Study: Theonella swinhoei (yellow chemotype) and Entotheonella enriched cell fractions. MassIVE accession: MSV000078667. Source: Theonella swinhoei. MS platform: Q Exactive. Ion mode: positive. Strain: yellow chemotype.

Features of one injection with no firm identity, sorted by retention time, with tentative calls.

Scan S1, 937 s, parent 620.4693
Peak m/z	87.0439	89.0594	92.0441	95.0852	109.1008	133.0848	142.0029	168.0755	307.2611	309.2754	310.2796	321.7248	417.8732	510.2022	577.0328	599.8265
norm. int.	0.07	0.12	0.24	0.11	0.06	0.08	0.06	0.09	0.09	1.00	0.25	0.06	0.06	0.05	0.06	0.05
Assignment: Low-mass fragments fit 168.0755 C7H10N3O2+, 133.0848 C6H13O3+, 109.1008 C8H13+, 95.0852 C7H11+, 89.0594 C4H9O2+, 87.0439 C4H7O2+.

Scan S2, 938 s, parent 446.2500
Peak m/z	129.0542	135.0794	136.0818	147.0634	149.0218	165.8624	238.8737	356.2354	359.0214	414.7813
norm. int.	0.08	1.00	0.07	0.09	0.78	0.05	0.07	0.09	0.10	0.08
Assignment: Likely formula C25H32O6 ([M+NH4]+, ion C25H36NO6+). This scan alone may not settle the call. Estimated probability 0.81.
Assigned peaks: 129.0542 = C6H9O3+; 135.0794 = C9H11O+; 147.0634 = C6H11O4+; 149.0218 = C8H5O3+
Structure candidates for C25H32O6 [M+NH4]+, most likely first: 0.11 Cc1ccc(C2OC(C(O)CO)C3OC(c4ccc(C)c(C)c4)OC(C)C3O2)cc1C; 0.07 Cc1ccc(C2OC3COC(c4ccc(C(C)C)cc4)OC3C(C(O)CO)O2)cc1C; 0.04 Cc1ccc(C2OCC3OC(c4ccc(C(C)C)cc4)OC(C(O)CO)C3O2)cc1C; 0.78 not listed

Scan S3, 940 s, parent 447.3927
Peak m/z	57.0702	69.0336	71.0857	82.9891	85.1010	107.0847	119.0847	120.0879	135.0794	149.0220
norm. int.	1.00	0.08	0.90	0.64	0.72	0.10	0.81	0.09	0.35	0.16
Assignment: Low-mass fragments fit 135.0794 C9H11O+, 119.0847 C9H11+, 107.0847 C8H11+, 85.1010 C6H13+, 71.0857 C5H11+, 69.0336 C4H5O+, 57.0702 C4H9+. Formula candidates: C31H52Na+ 0.21.
